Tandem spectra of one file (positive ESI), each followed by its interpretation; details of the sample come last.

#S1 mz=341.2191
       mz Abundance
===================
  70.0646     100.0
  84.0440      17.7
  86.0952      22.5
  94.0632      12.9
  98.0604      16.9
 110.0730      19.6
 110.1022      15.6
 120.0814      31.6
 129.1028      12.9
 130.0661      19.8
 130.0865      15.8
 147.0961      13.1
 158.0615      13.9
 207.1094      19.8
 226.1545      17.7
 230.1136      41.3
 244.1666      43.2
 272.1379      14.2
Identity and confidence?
[M+H]+ of C16H28N4O4; a weak lead is prolylprolyllysine, NCCCCC(NC(=O)C1CCCN1C(=O)C1CCCN1)C(=O)O or something close to it. tR 5.2 min.
Peak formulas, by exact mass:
244.1666 = C11H22N3O3+
230.1136 = C9H16N3O4+
226.1545 = C11H20N3O2+
207.1094 = C6H15N4O4+
130.0865 = C6H12NO2+
130.0661 = C9H8N+
129.1028 = C6H13N2O+
120.0814 = C8H10N+
98.0604 = C5H8NO+
84.0440 = C4H6NO+
70.0646 = C4H8N+
Possible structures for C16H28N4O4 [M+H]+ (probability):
prolylprolyllysine, NCCCCC(NC(=O)C1CCCN1C(=O)C1CCCN1)C(=O)O, p=31%
other, p=69%

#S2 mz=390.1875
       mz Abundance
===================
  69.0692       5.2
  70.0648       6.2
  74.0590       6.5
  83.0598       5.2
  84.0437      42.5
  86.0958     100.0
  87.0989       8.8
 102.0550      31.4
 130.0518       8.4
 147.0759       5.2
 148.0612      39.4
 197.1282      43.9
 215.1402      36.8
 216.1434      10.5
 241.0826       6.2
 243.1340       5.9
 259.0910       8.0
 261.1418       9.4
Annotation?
[M+H]+ of C16H27N3O8; a weak lead is Glu-Leu-Glu, CC(C)CC(NC(=O)C(N)CCC(=O)O)C(=O)NC(CCC(=O)O)C(=O)O or something close to it. tR 5.2 min.
Peak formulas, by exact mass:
243.1340 = C11H19N2O4+
241.0826 = C10H13N2O5+
215.1402 = C10H19N2O3+
197.1282 = C10H17N2O2+
148.0612 = C5H10NO4+
147.0759 = C5H11N2O3+
102.0550 = C4H8NO2+
86.0958 = C5H12N+
84.0437 = C4H6NO+
83.0598 = C4H7N2+
70.0648 = C4H8N+
69.0692 = C5H9+
Possible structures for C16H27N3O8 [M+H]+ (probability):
Glu-Leu-Glu, CC(C)CC(NC(=O)C(N)CCC(=O)O)C(=O)NC(CCC(=O)O)C(=O)O, p=61%
Glu-Ile-Glu, CCC(C)C(NC(=O)C(N)CCC(=O)O)C(=O)NC(CCC(=O)O)C(=O)O, p=4%
other, p=35%

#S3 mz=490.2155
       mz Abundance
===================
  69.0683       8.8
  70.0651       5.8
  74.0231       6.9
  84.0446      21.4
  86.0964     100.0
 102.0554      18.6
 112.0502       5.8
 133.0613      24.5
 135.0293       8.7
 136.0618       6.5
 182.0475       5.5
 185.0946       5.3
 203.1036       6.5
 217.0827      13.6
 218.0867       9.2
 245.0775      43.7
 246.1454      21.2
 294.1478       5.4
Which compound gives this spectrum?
Likely magnesium adduct ion: MgC18H34N4O10+. tR 5.2 min.

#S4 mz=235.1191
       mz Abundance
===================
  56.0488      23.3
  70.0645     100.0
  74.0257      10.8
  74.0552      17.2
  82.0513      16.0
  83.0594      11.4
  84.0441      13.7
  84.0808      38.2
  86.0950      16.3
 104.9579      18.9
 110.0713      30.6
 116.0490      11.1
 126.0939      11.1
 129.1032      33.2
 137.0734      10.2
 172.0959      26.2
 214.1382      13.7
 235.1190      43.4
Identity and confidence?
Ion formula probably C11H15N4O2+. tR 5.2 min.
Peak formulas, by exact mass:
235.1190 = C11H15N4O2+ precursor
116.0490 = C8H6N+
110.0713 = C5H8N3+
84.0808 = C5H10N+
84.0441 = C4H6NO+
70.0645 = C4H8N+
56.0488 = C3H6N+
Possible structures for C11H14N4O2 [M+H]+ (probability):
Cyclo(his-pro), O=C1C(Cc2cnc[nH]2)N=C(O)C2CCCN12, p=34%
other, p=66%

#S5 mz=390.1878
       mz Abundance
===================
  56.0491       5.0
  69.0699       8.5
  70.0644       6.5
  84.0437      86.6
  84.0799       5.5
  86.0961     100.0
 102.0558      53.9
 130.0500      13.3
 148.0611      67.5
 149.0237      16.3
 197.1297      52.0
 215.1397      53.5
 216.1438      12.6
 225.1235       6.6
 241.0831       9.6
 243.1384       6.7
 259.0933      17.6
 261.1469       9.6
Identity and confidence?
[M+H]+ of C16H27N3O8; a weak lead is Glu-Leu-Glu, CC(C)CC(NC(=O)C(N)CCC(=O)O)C(=O)NC(CCC(=O)O)C(=O)O or something close to it. tR 5.2 min.
Peak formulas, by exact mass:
259.0933 = C10H15N2O6+
241.0831 = C10H13N2O5+
225.1235 = C11H17N2O3+
215.1397 = C10H19N2O3+
197.1297 = C10H17N2O2+
149.0237 = C8H5O3+
148.0611 = C5H10NO4+
130.0500 = C5H8NO3+
102.0558 = C4H8NO2+
86.0961 = C5H12N+
84.0437 = C4H6NO+
70.0644 = C4H8N+
69.0699 = C5H9+
56.0491 = C3H6N+
Possible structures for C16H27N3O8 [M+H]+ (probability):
Glu-Leu-Glu, CC(C)CC(NC(=O)C(N)CCC(=O)O)C(=O)NC(CCC(=O)O)C(=O)O, p=62%
Glu-Ile-Glu, CCC(C)C(NC(=O)C(N)CCC(=O)O)C(=O)NC(CCC(=O)O)C(=O)O, p=4%
other, p=34%

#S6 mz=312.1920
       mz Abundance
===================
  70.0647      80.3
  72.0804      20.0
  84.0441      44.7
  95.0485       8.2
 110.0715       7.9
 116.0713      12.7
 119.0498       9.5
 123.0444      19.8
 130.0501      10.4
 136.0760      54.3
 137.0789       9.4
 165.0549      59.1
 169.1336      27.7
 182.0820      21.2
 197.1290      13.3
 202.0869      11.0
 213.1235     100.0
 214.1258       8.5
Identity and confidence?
[M+H]+ of C15H25N3O4; a weak lead is Val-pro-pro, CC(C)C(N)C(=O)N1CCCC1C(=O)N1CCCC1C(=O)O or something close to it. tR 5.2 min.
Peak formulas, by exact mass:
213.1235 = C10H17N2O3+
202.0869 = C12H12NO2+
197.1290 = C10H17N2O2+
182.0820 = C9H12NO3+
169.1336 = C9H17N2O+
165.0549 = C9H9O3+
136.0760 = C8H10NO+
130.0501 = C5H8NO3+
123.0444 = C7H7O2+
119.0498 = C8H7O+
116.0713 = C5H10NO2+
110.0715 = C5H8N3+
95.0485 = C6H7O+
84.0441 = C4H6NO+
72.0804 = C4H10N+
70.0647 = C4H8N+
Possible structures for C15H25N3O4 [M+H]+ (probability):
Val-pro-pro, CC(C)C(N)C(=O)N1CCCC1C(=O)N1CCCC1C(=O)O, p=61%
other, p=39%

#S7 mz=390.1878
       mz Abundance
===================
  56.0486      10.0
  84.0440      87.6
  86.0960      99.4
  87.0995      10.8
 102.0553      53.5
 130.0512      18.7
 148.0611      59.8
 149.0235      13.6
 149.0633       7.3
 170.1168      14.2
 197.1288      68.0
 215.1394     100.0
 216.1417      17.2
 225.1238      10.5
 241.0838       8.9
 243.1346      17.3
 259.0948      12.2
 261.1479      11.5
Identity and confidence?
[M+H]+ of C16H27N3O8; a weak lead is Glu-Leu-Glu, CC(C)CC(NC(=O)C(N)CCC(=O)O)C(=O)NC(CCC(=O)O)C(=O)O or something close to it. Likely class: Polypeptides. tR 5.2 min.
Peak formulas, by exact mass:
261.1479 = C14H19N3O2+•
259.0948 = C13H13N3O3+•
243.1346 = C11H19N2O4+
225.1238 = C11H17N2O3+
215.1394 = C10H19N2O3+
197.1288 = C10H17N2O2+
170.1168 = C9H16NO2+
149.0235 = C8H5O3+
148.0611 = C5H10NO4+
102.0553 = C4H8NO2+
86.0960 = C5H12N+
84.0440 = C4H6NO+
56.0486 = C3H6N+
Possible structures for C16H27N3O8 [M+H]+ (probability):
Glu-Leu-Glu, CC(C)CC(NC(=O)C(N)CCC(=O)O)C(=O)NC(CCC(=O)O)C(=O)O, p=62%
Glu-Ile-Glu, CCC(C)C(NC(=O)C(N)CCC(=O)O)C(=O)NC(CCC(=O)O)C(=O)O, p=4%
other, p=34%

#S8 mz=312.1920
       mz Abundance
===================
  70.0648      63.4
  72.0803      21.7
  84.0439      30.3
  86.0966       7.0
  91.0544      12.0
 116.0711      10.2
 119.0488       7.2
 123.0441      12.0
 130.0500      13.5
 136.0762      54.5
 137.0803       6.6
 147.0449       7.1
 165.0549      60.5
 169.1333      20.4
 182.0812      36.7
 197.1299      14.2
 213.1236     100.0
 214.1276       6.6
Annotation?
[M+H]+ of C15H25N3O4; a weak lead is Val-pro-pro, CC(C)C(N)C(=O)N1CCCC1C(=O)N1CCCC1C(=O)O or something close to it. tR 5.2 min.
Peak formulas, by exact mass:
213.1236 = C10H17N2O3+
182.0812 = C9H12NO3+
169.1333 = C9H17N2O+
165.0549 = C9H9O3+
147.0449 = C9H7O2+
136.0762 = C8H10NO+
130.0500 = C5H8NO3+
123.0441 = C7H7O2+
119.0488 = C8H7O+
116.0711 = C5H10NO2+
91.0544 = C7H7+
86.0966 = C5H12N+
84.0439 = C4H6NO+
72.0803 = C4H10N+
70.0648 = C4H8N+
Possible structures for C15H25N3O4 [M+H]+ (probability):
Val-pro-pro, CC(C)C(N)C(=O)N1CCCC1C(=O)N1CCCC1C(=O)O, p=61%
other, p=39%

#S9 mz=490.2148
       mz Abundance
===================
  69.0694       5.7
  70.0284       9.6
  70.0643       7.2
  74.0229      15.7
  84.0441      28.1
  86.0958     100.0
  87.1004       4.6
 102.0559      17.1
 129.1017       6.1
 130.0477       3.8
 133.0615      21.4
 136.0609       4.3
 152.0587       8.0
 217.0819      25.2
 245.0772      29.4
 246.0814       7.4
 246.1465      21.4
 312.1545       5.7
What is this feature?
Likely magnesium adduct ion: MgC18H34N4O10+. tR 5.2 min.

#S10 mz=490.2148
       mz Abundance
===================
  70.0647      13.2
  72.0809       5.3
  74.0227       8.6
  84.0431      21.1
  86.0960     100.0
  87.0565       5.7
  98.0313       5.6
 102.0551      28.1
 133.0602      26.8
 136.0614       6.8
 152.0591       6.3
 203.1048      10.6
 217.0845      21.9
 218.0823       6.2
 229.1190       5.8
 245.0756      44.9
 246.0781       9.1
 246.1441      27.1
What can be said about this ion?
Likely magnesium adduct ion: MgC18H34N4O10+. tR 5.2 min.

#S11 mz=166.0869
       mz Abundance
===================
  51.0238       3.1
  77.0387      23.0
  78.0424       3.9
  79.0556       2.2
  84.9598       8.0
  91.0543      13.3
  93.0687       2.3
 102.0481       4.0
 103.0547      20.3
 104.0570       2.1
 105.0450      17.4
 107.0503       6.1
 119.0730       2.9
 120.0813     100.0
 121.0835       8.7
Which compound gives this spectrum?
C9H12NO2+; most likely C9H11NO2 as [M+H]+. No structure assigned. A better scan would help confirm this. tR 5.2 min.
Peak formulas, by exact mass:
120.0813 = C8H10N+
107.0503 = C7H7O+
103.0547 = C8H7+
91.0543 = C7H7+
77.0387 = C6H5+
Possible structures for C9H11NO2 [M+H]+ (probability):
Phenylalanine, NC(Cc1ccccc1)C(=O)O, p=21%
2-(3-aminophenyl)propanoic Acid, CC(C(=O)O)c1cccc(N)c1, p=3%
other, p=76%

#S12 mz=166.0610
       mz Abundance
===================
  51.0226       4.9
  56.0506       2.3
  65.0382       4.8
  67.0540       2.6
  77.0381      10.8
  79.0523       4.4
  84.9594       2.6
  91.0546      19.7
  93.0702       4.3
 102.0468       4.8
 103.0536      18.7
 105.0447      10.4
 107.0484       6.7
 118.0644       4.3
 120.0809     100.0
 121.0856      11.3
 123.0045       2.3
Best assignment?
By mass alone: 105.0447 C6H5N2+, 91.0546 C7H7+, 77.0381 C6H5+. Often a marker: 91.0546 (benzyl or tropylium); isomers are possible. Formula: undetermined. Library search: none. tR 5.2 min.

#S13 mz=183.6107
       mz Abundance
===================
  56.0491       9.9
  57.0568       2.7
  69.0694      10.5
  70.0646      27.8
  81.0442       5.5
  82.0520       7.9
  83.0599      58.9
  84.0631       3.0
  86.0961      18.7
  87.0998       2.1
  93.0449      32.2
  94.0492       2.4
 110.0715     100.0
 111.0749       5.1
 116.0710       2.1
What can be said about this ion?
Formula: undetermined. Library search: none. tR 5.2 min.

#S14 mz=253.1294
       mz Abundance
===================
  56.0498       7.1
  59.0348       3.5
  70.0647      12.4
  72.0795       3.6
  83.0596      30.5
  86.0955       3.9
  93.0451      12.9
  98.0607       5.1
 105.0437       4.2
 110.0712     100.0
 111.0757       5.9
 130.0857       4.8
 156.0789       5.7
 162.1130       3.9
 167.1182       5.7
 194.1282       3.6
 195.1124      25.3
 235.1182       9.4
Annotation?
[M+H]+ of C11H16N4O3; a weak lead is Histidylproline, NC(Cc1c[nH]cn1)C(=O)N1CCCC1C(=O)O or something close to it. Likely class: Carboxylic acids and derivatives. tR 5.2 min.
Peak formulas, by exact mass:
195.1124 = C10H15N2O2+
167.1182 = C9H15N2O+
130.0857 = C6H12NO2+
110.0712 = C5H8N3+
98.0607 = C5H8NO+
93.0451 = C5H5N2+
83.0596 = C4H7N2+
70.0647 = C4H8N+
56.0498 = C3H6N+
Possible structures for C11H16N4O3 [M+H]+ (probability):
Histidylproline, NC(Cc1c[nH]cn1)C(=O)N1CCCC1C(=O)O, p=44%
Pro-His, O=C(O)C(Cc1cnc[nH]1)NC(=O)C1CCCN1, p=5%
other, p=51%

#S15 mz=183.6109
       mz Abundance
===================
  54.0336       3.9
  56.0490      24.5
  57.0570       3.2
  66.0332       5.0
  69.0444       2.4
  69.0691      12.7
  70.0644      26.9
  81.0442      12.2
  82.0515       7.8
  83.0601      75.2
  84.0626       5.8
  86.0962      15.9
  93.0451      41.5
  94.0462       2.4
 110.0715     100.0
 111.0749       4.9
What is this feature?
Formula: undetermined. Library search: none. tR 5.2 min.

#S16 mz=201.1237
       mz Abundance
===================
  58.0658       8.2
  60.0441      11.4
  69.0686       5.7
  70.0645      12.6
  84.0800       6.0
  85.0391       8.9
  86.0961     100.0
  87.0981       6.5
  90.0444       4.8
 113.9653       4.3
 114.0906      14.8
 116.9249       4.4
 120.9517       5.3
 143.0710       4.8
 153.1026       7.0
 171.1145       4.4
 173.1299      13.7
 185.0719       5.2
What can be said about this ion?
C9H17N2O3+; most likely C9H16N2O3 as [M+H]+. No structure assigned. Likely class: Carboxylic acids and derivatives. tR 5.2 min.
Peak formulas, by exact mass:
153.1026 = C8H13N2O+
143.0710 = C7H11O3+
114.0906 = C6H12NO+
86.0961 = C5H12N+
85.0391 = C3H5N2O+
84.0800 = C5H10N+
70.0645 = C4H8N+
60.0441 = C2H6NO+
58.0658 = C3H8N+
Possible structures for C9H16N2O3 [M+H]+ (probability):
CC(C)CC1N=C(O)C(CO)N=C1O, p=15%
C=C(N)C(=O)NC(CC(C)C)C(=O)O (in silico), p=3%
other, p=82%

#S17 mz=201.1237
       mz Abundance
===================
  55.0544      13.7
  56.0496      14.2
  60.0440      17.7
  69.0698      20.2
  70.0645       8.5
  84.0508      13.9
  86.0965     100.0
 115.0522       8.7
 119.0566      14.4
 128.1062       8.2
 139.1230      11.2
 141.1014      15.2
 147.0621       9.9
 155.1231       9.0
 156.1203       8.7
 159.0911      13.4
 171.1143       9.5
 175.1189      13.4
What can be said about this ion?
C9H17N2O3+; most likely C9H16N2O3 as [M+H]+. No structure assigned. Likely class: Carboxylic acids and derivatives. tR 5.3 min.
Peak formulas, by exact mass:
139.1230 = C8H15N2+
86.0965 = C5H12N+
70.0645 = C4H8N+
69.0698 = C5H9+
60.0440 = C2H6NO+
56.0496 = C3H6N+
55.0544 = C4H7+
Possible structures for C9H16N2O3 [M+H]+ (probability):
CC(C)CC1N=C(O)C(CO)N=C1O, p=20%
Cyclo-(Ile-Ser), CCC(C)C1NC(=O)C(CO)NC1=O, p=5%
other, p=75%

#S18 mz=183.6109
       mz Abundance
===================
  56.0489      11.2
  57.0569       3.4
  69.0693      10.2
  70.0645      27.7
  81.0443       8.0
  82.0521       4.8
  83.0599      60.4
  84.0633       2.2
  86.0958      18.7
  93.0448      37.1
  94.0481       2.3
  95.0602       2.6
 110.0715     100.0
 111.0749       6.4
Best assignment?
Formula: undetermined. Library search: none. tR 5.3 min.

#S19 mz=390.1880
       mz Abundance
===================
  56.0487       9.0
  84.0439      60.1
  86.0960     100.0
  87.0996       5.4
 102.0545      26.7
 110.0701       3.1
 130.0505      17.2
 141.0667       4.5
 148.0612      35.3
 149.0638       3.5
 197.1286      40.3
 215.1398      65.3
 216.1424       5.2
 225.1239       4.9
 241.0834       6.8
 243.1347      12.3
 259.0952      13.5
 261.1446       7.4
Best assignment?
[M+H]+ of C16H27N3O8; a weak lead is Glu-Leu-Glu, CC(C)CC(NC(=O)C(N)CCC(=O)O)C(=O)NC(CCC(=O)O)C(=O)O or something close to it. Likely class: Polypeptides. tR 5.3 min.
Peak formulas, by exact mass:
261.1446 = C11H21N2O5+
259.0952 = C13H13N3O3+•
243.1347 = C11H19N2O4+
241.0834 = C10H13N2O5+
225.1239 = C11H17N2O3+
215.1398 = C10H19N2O3+
197.1286 = C10H17N2O2+
148.0612 = C5H10NO4+
141.0667 = C6H9N2O2+
130.0505 = C5H8NO3+
102.0545 = C4H8NO2+
86.0960 = C5H12N+
84.0439 = C4H6NO+
56.0487 = C3H6N+
Possible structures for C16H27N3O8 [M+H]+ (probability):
Glu-Leu-Glu, CC(C)CC(NC(=O)C(N)CCC(=O)O)C(=O)NC(CCC(=O)O)C(=O)O, p=63%
Glu-Ile-Glu, CCC(C)C(NC(=O)C(N)CCC(=O)O)C(=O)NC(CCC(=O)O)C(=O)O, p=4%
other, p=33%

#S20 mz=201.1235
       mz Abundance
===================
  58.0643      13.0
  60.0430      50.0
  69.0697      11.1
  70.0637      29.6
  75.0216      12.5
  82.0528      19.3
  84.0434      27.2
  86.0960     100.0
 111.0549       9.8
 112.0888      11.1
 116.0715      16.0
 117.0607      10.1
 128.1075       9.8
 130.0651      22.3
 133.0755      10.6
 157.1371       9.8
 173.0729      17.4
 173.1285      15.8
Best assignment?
C9H17N2O3+; most likely C9H16N2O3 as [M+H]+. No structure assigned. Likely class: Carboxylic acids and derivatives. tR 5.3 min.
Peak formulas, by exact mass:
173.1285 = C8H17N2O2+
133.0755 = C8H9N2+
130.0651 = C9H8N+
128.1075 = C7H14NO+
116.0715 = C5H10NO2+
111.0549 = C5H7N2O+
86.0960 = C5H12N+
69.0697 = C5H9+
58.0643 = C3H8N+

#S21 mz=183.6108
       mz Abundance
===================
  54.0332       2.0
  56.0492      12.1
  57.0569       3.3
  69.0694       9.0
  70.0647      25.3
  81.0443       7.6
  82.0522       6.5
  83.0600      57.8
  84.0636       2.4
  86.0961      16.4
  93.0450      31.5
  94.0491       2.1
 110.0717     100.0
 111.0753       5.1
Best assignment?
Formula: undetermined. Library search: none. tR 5.3 min.

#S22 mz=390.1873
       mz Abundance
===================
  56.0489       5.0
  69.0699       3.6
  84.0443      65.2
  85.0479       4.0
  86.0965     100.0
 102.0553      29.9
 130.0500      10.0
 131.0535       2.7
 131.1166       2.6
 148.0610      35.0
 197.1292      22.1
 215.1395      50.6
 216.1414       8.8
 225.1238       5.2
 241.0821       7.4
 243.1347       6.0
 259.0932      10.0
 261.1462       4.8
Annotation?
[M+H]+ of C16H27N3O8; a weak lead is Glu-Leu-Glu, CC(C)CC(NC(=O)C(N)CCC(=O)O)C(=O)NC(CCC(=O)O)C(=O)O or something close to it. Likely class: Polypeptides. tR 5.3 min.
Peak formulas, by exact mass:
259.0932 = C10H15N2O6+
243.1347 = C11H19N2O4+
241.0821 = C10H13N2O5+
225.1238 = C11H17N2O3+
215.1395 = C10H19N2O3+
197.1292 = C10H17N2O2+
148.0610 = C5H10NO4+
130.0500 = C5H8NO3+
102.0553 = C4H8NO2+
86.0965 = C5H12N+
84.0443 = C4H6NO+
56.0489 = C3H6N+
Possible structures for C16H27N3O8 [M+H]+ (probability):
Glu-Leu-Glu, CC(C)CC(NC(=O)C(N)CCC(=O)O)C(=O)NC(CCC(=O)O)C(=O)O, p=63%
Glu-Ile-Glu, CCC(C)C(NC(=O)C(N)CCC(=O)O)C(=O)NC(CCC(=O)O)C(=O)O, p=4%
other, p=33%

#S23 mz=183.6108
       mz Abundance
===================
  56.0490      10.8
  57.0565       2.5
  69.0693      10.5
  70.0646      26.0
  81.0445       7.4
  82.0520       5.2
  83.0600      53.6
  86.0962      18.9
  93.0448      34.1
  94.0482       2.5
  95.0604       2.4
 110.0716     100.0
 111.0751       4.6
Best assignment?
Formula: undetermined. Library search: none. tR 5.3 min.

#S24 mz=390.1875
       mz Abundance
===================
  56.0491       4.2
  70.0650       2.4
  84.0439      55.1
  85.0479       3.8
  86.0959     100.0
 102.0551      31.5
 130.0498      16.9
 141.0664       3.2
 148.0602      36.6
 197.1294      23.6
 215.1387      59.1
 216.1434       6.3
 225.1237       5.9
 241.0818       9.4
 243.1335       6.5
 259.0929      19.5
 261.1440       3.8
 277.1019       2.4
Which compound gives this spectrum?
[M+H]+ of C16H27N3O8; a weak lead is Glu-Leu-Glu, CC(C)CC(NC(=O)C(N)CCC(=O)O)C(=O)NC(CCC(=O)O)C(=O)O or something close to it. Likely class: Polypeptides. tR 5.3 min.
Peak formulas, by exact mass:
259.0929 = C10H15N2O6+
243.1335 = C11H19N2O4+
241.0818 = C10H13N2O5+
225.1237 = C11H17N2O3+
215.1387 = C10H19N2O3+
197.1294 = C10H17N2O2+
148.0602 = C5H10NO4+
130.0498 = C5H8NO3+
102.0551 = C4H8NO2+
86.0959 = C5H12N+
84.0439 = C4H6NO+
56.0491 = C3H6N+
Possible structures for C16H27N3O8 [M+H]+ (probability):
Glu-Leu-Glu, CC(C)CC(NC(=O)C(N)CCC(=O)O)C(=O)NC(CCC(=O)O)C(=O)O, p=62%
Glu-Ile-Glu, CCC(C)C(NC(=O)C(N)CCC(=O)O)C(=O)NC(CCC(=O)O)C(=O)O, p=4%
other, p=34%

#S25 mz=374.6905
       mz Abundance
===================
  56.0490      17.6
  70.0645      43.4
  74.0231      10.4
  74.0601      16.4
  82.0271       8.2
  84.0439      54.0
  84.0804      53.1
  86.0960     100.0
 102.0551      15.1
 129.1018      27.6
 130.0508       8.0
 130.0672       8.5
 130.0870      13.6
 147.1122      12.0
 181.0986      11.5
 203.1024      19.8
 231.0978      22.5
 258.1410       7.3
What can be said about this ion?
By mass alone: 130.0870 C6H12NO2+, 130.0508 C5H8NO3+, 102.0551 C4H8NO2+, 86.0960 C5H12N+, 84.0804 C5H10N+, 84.0439 C4H6NO+, 74.0601 C3H8NO+, 74.0231 C2H4NO2+, 70.0645 C4H8N+, 56.0490 C3H6N+. Often a marker: 86.0960 (leucine or isoleucine immonium), 84.0804 (lysine or pipecolate immonium), 84.0439 (glutamate or glutamine fragment); isomers are possible. Formula: undetermined. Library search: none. tR 5.3 min.

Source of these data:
Sample origin: Pseudomonas aeruginosa
MS platform: timsTOF Pro
Study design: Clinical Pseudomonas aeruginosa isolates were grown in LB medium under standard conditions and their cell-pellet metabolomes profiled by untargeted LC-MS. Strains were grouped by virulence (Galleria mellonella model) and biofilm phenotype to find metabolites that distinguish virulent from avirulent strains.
Strain: isolate Psae1837
Medium: LB medium
Time: grown to OD600 about 2
Material: bacterial cell pellet
Method: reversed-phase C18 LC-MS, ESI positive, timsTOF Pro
Extract: methanol
Project: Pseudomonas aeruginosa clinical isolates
